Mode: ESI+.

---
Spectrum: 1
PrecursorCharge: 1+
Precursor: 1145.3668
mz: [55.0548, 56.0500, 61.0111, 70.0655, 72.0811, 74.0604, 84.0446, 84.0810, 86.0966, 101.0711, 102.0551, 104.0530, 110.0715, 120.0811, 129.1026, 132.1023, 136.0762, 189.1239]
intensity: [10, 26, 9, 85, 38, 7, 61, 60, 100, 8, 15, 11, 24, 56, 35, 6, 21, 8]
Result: Low-mass fragments fit 136.0762 C8H10NO+, 132.1023 C6H14NO2+, 129.1026 C6H13N2O+, 120.0811 C8H10N+, 110.0715 C5H8N3+, 102.0551 C4H8NO2+, 101.0711 C4H9N2O+, 86.0966 C5H12N+, 84.0810 C5H10N+, 84.0446 C4H6NO+, 74.0604 C3H8NO+, 72.0811 C4H10N+, 70.0655 C4H8N+, 56.0500 C3H6N+, 55.0548 C4H7+. Often a marker: 136.0762 (tyrosine immonium), 120.0811 (phenylalanine immonium), 110.0715 (histidine immonium); isomers are possible. Eluted at 224 s.

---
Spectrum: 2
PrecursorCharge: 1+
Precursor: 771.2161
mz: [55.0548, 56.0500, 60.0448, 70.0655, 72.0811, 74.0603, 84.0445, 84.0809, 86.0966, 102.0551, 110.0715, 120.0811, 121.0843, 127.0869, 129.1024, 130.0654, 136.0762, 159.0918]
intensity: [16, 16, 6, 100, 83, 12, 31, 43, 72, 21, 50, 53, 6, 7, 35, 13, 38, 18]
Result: Low-mass fragments fit 159.0918 C10H11N2+, 136.0762 C8H10NO+, 130.0654 C9H8N+, 129.1024 C6H13N2O+, 127.0869 C6H11N2O+, 120.0811 C8H10N+, 110.0715 C5H8N3+, 102.0551 C4H8NO2+, 86.0966 C5H12N+, 84.0809 C5H10N+, 84.0445 C4H6NO+, 74.0603 C3H8NO+, 72.0811 C4H10N+, 70.0655 C4H8N+, 60.0448 C2H6NO+, 56.0500 C3H6N+, 55.0548 C4H7+. Often a marker: 159.0918 (tryptophan immonium), 136.0762 (tyrosine immonium), 120.0811 (phenylalanine immonium); isomers are possible. Eluted at 230 s.

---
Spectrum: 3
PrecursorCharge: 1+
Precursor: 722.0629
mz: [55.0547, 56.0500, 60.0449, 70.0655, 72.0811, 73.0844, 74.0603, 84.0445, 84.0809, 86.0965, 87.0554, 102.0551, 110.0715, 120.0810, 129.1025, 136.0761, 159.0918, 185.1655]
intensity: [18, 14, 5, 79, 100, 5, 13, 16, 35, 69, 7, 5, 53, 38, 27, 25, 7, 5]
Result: Low-mass fragments fit 159.0918 C10H11N2+, 136.0761 C8H10NO+, 129.1025 C6H13N2O+, 120.0810 C8H10N+, 110.0715 C5H8N3+, 87.0554 C3H7N2O+, 86.0965 C5H12N+, 84.0809 C5H10N+, 84.0445 C4H6NO+, 74.0603 C3H8NO+, 72.0811 C4H10N+, 70.0655 C4H8N+, 56.0500 C3H6N+, 55.0547 C4H7+. Often a marker: 136.0761 (tyrosine immonium), 120.0810 (phenylalanine immonium), 110.0715 (histidine immonium); isomers are possible. Eluted at 233 s.

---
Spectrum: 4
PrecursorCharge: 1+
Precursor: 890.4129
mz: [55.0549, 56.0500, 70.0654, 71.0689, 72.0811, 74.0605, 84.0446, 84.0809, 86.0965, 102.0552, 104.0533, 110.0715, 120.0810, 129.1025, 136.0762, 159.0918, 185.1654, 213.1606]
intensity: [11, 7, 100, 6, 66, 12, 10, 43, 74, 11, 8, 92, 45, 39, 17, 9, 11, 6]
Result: Low-mass fragments fit 159.0918 C10H11N2+, 136.0762 C8H10NO+, 129.1025 C6H13N2O+, 120.0810 C8H10N+, 110.0715 C5H8N3+, 102.0552 C4H8NO2+, 86.0965 C5H12N+, 84.0809 C5H10N+, 84.0446 C4H6NO+, 74.0605 C3H8NO+, 72.0811 C4H10N+, 70.0654 C4H8N+, 56.0500 C3H6N+. Often a marker: 136.0762 (tyrosine immonium), 120.0810 (phenylalanine immonium), 110.0715 (histidine immonium); isomers are possible. Eluted at 238 s.

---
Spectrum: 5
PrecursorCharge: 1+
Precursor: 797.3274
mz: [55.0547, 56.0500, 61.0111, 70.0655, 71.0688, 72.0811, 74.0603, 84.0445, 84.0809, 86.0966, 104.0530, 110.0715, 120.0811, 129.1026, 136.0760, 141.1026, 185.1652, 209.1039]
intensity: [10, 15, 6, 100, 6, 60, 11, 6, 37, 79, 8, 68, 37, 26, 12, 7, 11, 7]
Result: Low-mass fragments fit 141.1026 C7H13N2O+, 136.0760 C8H10NO+, 129.1026 C6H13N2O+, 120.0811 C8H10N+, 110.0715 C5H8N3+, 86.0966 C5H12N+, 84.0809 C5H10N+, 84.0445 C4H6NO+, 74.0603 C3H8NO+, 72.0811 C4H10N+, 70.0655 C4H8N+, 56.0500 C3H6N+, 55.0547 C4H7+. Often a marker: 120.0811 (phenylalanine immonium), 110.0715 (histidine immonium), 86.0966 (leucine or isoleucine immonium); isomers are possible. Eluted at 240 s.

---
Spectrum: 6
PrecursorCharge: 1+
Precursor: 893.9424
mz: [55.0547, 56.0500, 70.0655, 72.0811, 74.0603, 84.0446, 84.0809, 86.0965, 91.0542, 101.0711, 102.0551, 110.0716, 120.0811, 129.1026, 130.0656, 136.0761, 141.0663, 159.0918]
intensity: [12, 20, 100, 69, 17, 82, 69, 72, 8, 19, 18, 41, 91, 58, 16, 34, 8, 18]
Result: Low-mass fragments fit 159.0918 C10H11N2+, 141.0663 C6H9N2O2+, 136.0761 C8H10NO+, 130.0656 C9H8N+, 129.1026 C6H13N2O+, 120.0811 C8H10N+, 110.0716 C5H8N3+, 102.0551 C4H8NO2+, 101.0711 C4H9N2O+, 91.0542 C7H7+, 86.0965 C5H12N+, 84.0809 C5H10N+, 84.0446 C4H6NO+, 74.0603 C3H8NO+, 72.0811 C4H10N+, 70.0655 C4H8N+, 56.0500 C3H6N+, 55.0547 C4H7+. Often a marker: 159.0918 (tryptophan immonium), 136.0761 (tyrosine immonium), 130.0656 (indole methylene); isomers are possible. Eluted at 250 s.

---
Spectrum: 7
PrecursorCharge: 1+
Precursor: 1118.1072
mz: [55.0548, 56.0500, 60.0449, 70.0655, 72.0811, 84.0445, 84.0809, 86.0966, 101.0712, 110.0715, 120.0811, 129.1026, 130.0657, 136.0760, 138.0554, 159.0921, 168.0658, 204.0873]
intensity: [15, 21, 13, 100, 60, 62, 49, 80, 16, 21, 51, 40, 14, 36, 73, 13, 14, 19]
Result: Low-mass fragments fit 168.0658 C8H10NO3+, 159.0921 C10H11N2+, 138.0554 C7H8NO2+, 136.0760 C8H10NO+, 130.0657 C9H8N+, 129.1026 C6H13N2O+, 120.0811 C8H10N+, 110.0715 C5H8N3+, 101.0712 C4H9N2O+, 86.0966 C5H12N+, 84.0809 C5H10N+, 84.0445 C4H6NO+, 72.0811 C4H10N+, 70.0655 C4H8N+, 60.0449 C2H6NO+, 56.0500 C3H6N+. Often a marker: 136.0760 (tyrosine immonium), 120.0811 (phenylalanine immonium), 110.0715 (histidine immonium); isomers are possible. Eluted at 255 s.

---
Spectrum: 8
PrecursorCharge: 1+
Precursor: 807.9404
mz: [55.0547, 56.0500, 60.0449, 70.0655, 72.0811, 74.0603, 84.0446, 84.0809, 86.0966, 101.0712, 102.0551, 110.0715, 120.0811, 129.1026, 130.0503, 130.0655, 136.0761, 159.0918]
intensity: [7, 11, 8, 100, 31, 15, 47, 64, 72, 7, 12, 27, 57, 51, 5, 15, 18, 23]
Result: Low-mass fragments fit 159.0918 C10H11N2+, 136.0761 C8H10NO+, 130.0655 C9H8N+, 129.1026 C6H13N2O+, 120.0811 C8H10N+, 110.0715 C5H8N3+, 102.0551 C4H8NO2+, 101.0712 C4H9N2O+, 86.0966 C5H12N+, 84.0809 C5H10N+, 84.0446 C4H6NO+, 74.0603 C3H8NO+, 72.0811 C4H10N+, 70.0655 C4H8N+, 60.0449 C2H6NO+, 56.0500 C3H6N+, 55.0547 C4H7+. Often a marker: 159.0918 (tryptophan immonium), 136.0761 (tyrosine immonium), 120.0811 (phenylalanine immonium); isomers are possible. Eluted at 257 s.

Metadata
Sample origin: Homo sapiens
MS platform: Q Exactive
Study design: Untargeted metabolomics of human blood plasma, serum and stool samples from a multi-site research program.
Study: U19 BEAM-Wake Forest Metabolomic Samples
